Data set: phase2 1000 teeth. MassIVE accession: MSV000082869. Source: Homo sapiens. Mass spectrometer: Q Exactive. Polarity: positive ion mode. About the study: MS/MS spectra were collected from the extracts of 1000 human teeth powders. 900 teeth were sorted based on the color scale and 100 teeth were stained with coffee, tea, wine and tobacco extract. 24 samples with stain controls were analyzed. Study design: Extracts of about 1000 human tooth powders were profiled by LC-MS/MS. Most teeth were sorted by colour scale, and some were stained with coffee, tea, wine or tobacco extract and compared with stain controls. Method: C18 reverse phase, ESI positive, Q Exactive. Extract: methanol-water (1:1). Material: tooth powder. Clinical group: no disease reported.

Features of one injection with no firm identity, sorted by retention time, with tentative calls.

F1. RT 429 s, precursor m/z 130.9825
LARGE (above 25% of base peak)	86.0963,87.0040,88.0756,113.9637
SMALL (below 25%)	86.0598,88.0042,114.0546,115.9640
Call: No confident formula. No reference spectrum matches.

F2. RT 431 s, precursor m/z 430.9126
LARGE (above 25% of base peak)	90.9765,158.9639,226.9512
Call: Probably not a sample metabolite as such: salt cluster ion, C6H6O12Na7+. Estimated probability 0.84.

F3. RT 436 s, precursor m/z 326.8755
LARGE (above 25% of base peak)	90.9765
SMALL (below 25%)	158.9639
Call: Reads as inorganic or metal-containing ion. Estimated probability 0.65.

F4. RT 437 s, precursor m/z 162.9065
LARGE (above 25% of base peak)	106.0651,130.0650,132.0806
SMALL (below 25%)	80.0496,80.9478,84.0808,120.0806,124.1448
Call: No confident formula. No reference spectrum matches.

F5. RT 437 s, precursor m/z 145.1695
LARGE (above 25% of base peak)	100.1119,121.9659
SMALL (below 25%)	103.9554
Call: Mass differences fit C2H7N to 100.1119. Tentative composition C8H21N2+. Some main peaks are unassigned, so the spectrum may be mixed.

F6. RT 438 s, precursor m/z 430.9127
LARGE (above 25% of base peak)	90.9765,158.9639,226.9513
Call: Probably not a sample metabolite as such: salt cluster ion, C6H6O12Na7+. Estimated probability 0.84.

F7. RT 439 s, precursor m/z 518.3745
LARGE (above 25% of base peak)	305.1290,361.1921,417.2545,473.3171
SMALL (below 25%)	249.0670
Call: Mass differences fit C2H7N to 473.3171. Tentative formulas, best first: C31H53NO3P+ 0.22. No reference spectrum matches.

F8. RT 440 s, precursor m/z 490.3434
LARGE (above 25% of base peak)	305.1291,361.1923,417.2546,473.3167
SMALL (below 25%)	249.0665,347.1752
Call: Mass differences fit NH3 to 473.3167. Fragment formulas: 473.3167 C29H46O3P+, 417.2546 C25H38O3P+, 361.1923 C21H30O3P+, 305.1291 C17H22O3P+. Tentative composition C29H49NO3P+. Likely class: Benzene and substituted derivatives. Estimated probability 0.78.
Candidates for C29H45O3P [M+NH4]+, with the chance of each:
- bis(2,4-ditert-butylphenyl) methyl phosphite, COP(Oc1ccc(C(C)(C)C)cc1C(C)(C)C)Oc1ccc(C(C)(C)C)cc1C(C)(C)C 30%
- CC(C)(C)c1ccc(OP(C)(=O)Oc2ccc(C(C)(C)C)cc2C(C)(C)C)c(C(C)(C)C)c1 11%
- none of these 59%

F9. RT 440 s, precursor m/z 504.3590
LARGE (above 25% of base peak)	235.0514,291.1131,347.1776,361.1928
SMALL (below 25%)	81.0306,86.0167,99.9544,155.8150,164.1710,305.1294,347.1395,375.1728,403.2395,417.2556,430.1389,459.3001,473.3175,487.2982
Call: Mass differences fit CH5N to 473.3175. [M+NH4]+ of C30H47O3P; best candidate, uncertain: bis(2,4-ditert-butylphenyl) ethyl phosphite, CCOP(Oc1ccc(C(C)(C)C)cc1C(C)(C)C)Oc1ccc(C(C)(C)C)cc1C(C)(C)C. Estimated probability 0.58.
Candidates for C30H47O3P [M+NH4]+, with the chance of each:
- bis(2,4-ditert-butylphenyl) ethyl phosphite, CCOP(Oc1ccc(C(C)(C)C)cc1C(C)(C)C)Oc1ccc(C(C)(C)C)cc1C(C)(C)C 58%
- none of these 42%

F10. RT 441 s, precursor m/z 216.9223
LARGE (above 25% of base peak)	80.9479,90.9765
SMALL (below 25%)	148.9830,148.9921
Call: Probably not a sample metabolite as such: salt cluster ion, C2H2O4ClNa4+. Estimated probability 0.97.

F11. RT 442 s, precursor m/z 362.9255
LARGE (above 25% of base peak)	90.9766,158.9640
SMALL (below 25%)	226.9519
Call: Probably not a sample metabolite as such: salt cluster ion, C5H5O10Na6+. Estimated probability 0.94.

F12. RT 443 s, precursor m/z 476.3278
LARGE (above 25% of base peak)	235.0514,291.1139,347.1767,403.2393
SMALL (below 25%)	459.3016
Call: Mass differences fit NH3 to 459.3016. [M+NH4]+ of C28H43O3P; best candidate, uncertain: bis(2,4-ditert-butylphenyl) hydrogen phosphite, CC(C)(C)c1ccc(OP(O)Oc2ccc(C(C)(C)C)cc2C(C)(C)C)c(C(C)(C)C)c1. Likely class: Benzene and substituted derivatives. Estimated probability 0.57.
Candidates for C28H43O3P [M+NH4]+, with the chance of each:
- bis(2,4-ditert-butylphenyl) hydrogen phosphite, CC(C)(C)c1ccc(OP(O)Oc2ccc(C(C)(C)C)cc2C(C)(C)C)c(C(C)(C)C)c1 57%
- none of these 43%

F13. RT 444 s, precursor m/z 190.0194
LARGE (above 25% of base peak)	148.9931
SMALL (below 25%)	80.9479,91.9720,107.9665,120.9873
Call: Tentative formulas, best first: C6H9ClN3S+ 0.62. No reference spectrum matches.

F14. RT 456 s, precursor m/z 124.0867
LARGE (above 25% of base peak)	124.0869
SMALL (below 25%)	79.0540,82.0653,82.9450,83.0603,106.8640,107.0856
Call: Fragments: 83.0603 C4H7N2+, 82.0653 C5H8N+. Ion formula C6H10N3+; adduct and structure open.

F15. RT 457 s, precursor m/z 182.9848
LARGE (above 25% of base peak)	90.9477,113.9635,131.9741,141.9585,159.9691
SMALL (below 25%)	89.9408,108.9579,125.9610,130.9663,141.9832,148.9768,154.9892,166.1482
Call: Reads as inorganic or metal-containing ion. Estimated probability 0.80.

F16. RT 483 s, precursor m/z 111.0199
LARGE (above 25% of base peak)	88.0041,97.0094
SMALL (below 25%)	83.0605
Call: Tentative composition C2H8O3P+. This scan alone may not settle the call.

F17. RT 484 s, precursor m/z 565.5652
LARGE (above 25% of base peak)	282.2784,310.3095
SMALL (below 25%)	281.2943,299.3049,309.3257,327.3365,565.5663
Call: Likely N-[2-(hexadecanoylamino)ethyl]octadecanamide, CCCCCCCCCCCCCCCCCC(=O)NCCNC(=O)CCCCCCCCCCCCCCC or a close isomer (C36H72N2O2, [M+H]+). Estimated probability 0.73.
Candidates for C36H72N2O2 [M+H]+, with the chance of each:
- N-[2-(hexadecanoylamino)ethyl]octadecanamide, CCCCCCCCCCCCCCCCCC(=O)NCCNC(=O)CCCCCCCCCCCCCCC 73%
- none of these 27%

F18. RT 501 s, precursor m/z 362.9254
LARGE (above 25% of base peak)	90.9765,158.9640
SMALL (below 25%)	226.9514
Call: Reads as inorganic or metal-containing ion. Estimated probability 0.80.

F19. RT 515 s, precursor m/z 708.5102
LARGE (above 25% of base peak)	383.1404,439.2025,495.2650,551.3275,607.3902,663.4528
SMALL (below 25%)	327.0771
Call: Mass differences fit C2H7N to 663.4528. Tentative composition C45H71ClNO3+. This scan alone may not settle the call. Estimated probability 0.76.
